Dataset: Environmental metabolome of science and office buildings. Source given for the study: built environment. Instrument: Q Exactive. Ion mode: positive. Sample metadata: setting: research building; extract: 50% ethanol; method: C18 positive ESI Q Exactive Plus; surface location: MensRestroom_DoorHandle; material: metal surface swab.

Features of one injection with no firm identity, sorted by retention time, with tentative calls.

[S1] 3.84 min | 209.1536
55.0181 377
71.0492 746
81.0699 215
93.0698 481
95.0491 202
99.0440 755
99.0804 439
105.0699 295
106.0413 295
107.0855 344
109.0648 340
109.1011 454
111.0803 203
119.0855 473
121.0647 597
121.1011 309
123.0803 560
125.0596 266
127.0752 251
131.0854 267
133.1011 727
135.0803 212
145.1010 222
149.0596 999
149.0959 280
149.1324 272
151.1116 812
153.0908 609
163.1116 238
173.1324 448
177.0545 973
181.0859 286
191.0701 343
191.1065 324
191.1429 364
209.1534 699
Fragments: 151.1116 C10H15O+, 133.1011 C10H13+, 99.0440 C5H7O2+, 71.0492 C4H7O+. Ion formula C13H21O2+; adduct and structure open. May be an in-source fragment. Confidence 1.00.

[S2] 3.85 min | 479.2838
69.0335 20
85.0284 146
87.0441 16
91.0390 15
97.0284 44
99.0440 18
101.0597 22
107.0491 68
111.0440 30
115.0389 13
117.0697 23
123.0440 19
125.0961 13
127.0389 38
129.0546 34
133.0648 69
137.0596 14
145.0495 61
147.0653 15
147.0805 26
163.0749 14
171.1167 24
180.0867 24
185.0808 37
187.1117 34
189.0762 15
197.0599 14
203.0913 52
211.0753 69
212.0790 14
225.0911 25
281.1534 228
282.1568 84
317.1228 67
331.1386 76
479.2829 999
Ion formula probably C21H44NaO10+. This ion alone may not settle the call. Confidence 0.64.

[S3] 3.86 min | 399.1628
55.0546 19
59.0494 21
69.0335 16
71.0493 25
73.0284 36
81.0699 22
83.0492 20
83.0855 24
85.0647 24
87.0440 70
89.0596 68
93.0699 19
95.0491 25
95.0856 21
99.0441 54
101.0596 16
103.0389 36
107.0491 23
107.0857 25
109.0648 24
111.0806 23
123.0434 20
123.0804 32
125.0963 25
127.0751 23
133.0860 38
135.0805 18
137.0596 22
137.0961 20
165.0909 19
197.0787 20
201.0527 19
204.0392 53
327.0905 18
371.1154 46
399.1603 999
Ion C17H28NaO9+, likely [M+Na]+ of C17H28O9; structure open. This scan alone may not settle the call. Confidence 0.85.

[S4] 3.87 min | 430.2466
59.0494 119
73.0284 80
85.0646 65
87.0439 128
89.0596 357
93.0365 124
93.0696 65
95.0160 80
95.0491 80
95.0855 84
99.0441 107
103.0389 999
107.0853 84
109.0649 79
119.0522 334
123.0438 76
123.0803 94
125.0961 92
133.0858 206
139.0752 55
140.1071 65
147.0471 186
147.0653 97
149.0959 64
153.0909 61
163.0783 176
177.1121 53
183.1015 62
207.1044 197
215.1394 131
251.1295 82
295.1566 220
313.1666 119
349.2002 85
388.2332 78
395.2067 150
Ranked ion formulas (unconfirmed): C18H40NO8S+ 0.10. Small ions: 133.0858 C6H13O3+, 103.0389 C4H7O3+, 89.0596 C4H9O2+, 87.0439 C4H7O2+, 59.0494 C3H7O+. Commonly read as 133.0858 (polyethylene glycol unit), 89.0596 (polyethylene glycol unit), though other structures fit.

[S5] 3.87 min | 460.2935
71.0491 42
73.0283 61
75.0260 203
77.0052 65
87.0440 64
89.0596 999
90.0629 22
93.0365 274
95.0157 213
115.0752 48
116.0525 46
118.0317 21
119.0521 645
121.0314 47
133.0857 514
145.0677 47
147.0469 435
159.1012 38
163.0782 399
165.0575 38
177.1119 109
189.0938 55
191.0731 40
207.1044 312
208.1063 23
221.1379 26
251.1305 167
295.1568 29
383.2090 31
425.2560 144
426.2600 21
Precursor loses H2O + NH3 to 425.2560. Small ions: 133.0857 C6H13O3+, 89.0596 C4H9O2+, 87.0440 C4H7O2+, 73.0283 C3H5O2+. Commonly read as 133.0857 (polyethylene glycol unit), 89.0596 (polyethylene glycol unit), though other structures fit.

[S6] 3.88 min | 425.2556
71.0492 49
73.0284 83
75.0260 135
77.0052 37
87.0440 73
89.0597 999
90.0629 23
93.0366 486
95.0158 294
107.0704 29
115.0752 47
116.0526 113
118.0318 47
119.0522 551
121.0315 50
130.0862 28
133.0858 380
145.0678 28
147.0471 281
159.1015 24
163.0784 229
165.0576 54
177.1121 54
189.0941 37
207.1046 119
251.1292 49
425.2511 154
Small ions: 133.0858 C6H13O3+, 89.0597 C4H9O2+, 87.0440 C4H7O2+, 73.0284 C3H5O2+. Commonly read as 133.0858 (polyethylene glycol unit), 89.0597 (polyethylene glycol unit), though other structures fit.

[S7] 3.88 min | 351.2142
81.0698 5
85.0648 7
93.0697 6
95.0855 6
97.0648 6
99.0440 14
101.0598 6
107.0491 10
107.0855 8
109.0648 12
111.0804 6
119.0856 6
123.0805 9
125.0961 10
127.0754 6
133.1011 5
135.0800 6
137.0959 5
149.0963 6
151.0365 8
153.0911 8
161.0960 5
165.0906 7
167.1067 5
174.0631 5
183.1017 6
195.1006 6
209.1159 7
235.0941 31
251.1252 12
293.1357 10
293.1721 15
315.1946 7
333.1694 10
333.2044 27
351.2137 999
Fragment formulas: 333.2044 C18H30NaO4+, 293.1721 C15H26NaO4+, 251.1252 C12H20NaO4+, 235.0941 C11H16NaO4+, 109.0648 C7H9O+, 99.0440 C5H7O2+. Ion formula probably C18H32NaO5+. Confidence 0.61.

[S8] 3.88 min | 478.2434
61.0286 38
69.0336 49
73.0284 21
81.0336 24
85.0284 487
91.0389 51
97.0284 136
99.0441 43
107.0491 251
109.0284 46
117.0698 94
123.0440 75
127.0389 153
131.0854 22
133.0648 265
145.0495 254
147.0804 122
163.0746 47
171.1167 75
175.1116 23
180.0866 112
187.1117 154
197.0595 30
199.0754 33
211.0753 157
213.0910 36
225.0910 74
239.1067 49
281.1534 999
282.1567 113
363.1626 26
Peaks explained: 281.1534 C19H21O2+, 133.0648 C9H9O+, 85.0284 C4H5O2+. [M+NH4]+ of C25H32O8; a weak lead is Aceroside I, OCC1OC(Oc2ccc3cc2Oc2ccc(cc2)CCC(O)CCCC3)C(O)C(O)C1O or something close to it. Confidence 0.52.
Structure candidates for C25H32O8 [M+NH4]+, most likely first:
0.20 Aceroside I, OCC1OC(Oc2ccc3cc2Oc2ccc(cc2)CCC(O)CCCC3)C(O)C(O)C1O
0.10 Aceroside B1, OCC1OC(Oc2ccc3cc2Oc2ccc(cc2)CCCCC(O)CC3)C(O)C(O)C1O
0.03 OCC1OC(Oc2cc3ccc2Oc2ccc(cc2)CCC(O)CCCC3)C(O)C(O)C1O
0.67 something else

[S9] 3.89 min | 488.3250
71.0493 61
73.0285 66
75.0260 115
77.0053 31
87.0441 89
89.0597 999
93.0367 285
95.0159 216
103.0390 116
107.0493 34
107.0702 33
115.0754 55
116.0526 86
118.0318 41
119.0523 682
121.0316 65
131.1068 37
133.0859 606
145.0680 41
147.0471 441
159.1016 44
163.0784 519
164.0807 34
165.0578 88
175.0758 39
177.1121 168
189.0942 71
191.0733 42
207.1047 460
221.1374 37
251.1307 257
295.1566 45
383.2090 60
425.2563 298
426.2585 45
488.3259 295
Small ions: 133.0859 C6H13O3+, 103.0390 C4H7O3+, 89.0597 C4H9O2+, 87.0441 C4H7O2+, 73.0285 C3H5O2+. Commonly read as 133.0859 (polyethylene glycol unit), 89.0597 (polyethylene glycol unit), though other structures fit.

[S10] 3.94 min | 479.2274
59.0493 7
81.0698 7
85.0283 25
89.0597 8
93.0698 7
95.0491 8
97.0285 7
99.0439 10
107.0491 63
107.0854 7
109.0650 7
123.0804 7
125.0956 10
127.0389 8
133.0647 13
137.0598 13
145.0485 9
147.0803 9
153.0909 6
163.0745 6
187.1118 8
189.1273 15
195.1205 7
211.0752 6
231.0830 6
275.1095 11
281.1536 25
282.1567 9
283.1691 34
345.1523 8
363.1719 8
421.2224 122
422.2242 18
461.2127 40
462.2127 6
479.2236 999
Small ions: 137.0598 C8H9O2+, 125.0956 C8H13O+, 107.0491 C7H7O+, 99.0439 C5H7O2+, 85.0283 C4H5O2+.

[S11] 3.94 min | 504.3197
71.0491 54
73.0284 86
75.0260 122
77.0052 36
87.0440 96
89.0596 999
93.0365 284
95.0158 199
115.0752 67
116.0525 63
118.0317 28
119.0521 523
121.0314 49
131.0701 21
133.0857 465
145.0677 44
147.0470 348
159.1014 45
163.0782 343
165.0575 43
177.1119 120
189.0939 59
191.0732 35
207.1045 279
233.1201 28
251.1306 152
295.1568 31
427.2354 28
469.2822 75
Small ions: 133.0857 C6H13O3+, 115.0752 C6H11O2+, 89.0596 C4H9O2+, 87.0440 C4H7O2+, 73.0284 C3H5O2+. Commonly read as 133.0857 (polyethylene glycol unit), 89.0596 (polyethylene glycol unit), though other structures fit.

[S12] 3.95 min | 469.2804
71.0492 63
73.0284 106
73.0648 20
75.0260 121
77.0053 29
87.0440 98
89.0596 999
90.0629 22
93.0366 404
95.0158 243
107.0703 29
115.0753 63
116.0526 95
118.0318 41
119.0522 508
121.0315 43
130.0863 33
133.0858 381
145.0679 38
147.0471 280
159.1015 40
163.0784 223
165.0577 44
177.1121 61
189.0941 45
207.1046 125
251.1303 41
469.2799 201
Small ions: 133.0858 C6H13O3+, 115.0753 C6H11O2+, 89.0596 C4H9O2+, 87.0440 C4H7O2+, 73.0284 C3H5O2+. Commonly read as 133.0858 (polyethylene glycol unit), 89.0596 (polyethylene glycol unit), though other structures fit.

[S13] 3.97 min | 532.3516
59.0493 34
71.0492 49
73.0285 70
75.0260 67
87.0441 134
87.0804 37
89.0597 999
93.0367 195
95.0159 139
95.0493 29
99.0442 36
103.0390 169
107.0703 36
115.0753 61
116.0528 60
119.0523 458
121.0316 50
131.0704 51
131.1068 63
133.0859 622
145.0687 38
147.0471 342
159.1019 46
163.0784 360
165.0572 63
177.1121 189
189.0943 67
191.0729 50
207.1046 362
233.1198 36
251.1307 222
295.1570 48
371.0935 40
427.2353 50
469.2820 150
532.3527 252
Ion formula probably C24H54NO9S+. This spectrum alone may not be enough to confirm it. Confidence 0.65.
Structure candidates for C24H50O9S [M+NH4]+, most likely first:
0.30 CCCCCCCCCCCCCCOCCOCCOCCOCCOCCOS(=O)(=O)O
0.70 something else

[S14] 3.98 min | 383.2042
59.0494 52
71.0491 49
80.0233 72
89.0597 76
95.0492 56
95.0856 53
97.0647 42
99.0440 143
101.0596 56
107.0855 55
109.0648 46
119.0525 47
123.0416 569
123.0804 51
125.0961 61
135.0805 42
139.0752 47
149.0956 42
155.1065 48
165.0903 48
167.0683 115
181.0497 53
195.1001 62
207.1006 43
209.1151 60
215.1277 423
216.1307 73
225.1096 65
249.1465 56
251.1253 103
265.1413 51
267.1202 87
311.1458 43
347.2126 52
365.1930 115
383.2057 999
Assigned ions: 215.1277 C11H19O4+, 123.0416 C5H8NaO2+, 99.0440 C5H7O2+. Ion formula probably C18H32NaO7+. Confidence 0.61.

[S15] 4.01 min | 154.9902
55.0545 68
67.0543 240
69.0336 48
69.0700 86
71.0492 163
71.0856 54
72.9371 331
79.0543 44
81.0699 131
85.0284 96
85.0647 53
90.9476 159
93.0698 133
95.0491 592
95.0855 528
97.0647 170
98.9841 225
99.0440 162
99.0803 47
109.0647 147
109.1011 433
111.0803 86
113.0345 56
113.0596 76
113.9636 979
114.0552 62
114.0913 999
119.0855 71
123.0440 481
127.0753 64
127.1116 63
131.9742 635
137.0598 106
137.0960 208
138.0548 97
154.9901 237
Likely iron adduct ion: FeC4H7N2O+. This scan alone may not settle the call. Confidence 0.93.

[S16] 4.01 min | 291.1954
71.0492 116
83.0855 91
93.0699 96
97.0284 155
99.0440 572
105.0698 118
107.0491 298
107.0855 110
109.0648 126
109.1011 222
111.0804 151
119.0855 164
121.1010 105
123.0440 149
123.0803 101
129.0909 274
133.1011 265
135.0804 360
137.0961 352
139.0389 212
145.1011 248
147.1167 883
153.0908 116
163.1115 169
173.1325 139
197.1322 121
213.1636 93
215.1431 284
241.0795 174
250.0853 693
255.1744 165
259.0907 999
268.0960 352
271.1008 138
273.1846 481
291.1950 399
Main product ions: 147.1167 C11H15+, 99.0440 C5H7O2+. Ion C18H27O3+, likely [M+H]+ of C18H26O3; structure open. Confidence 0.76.
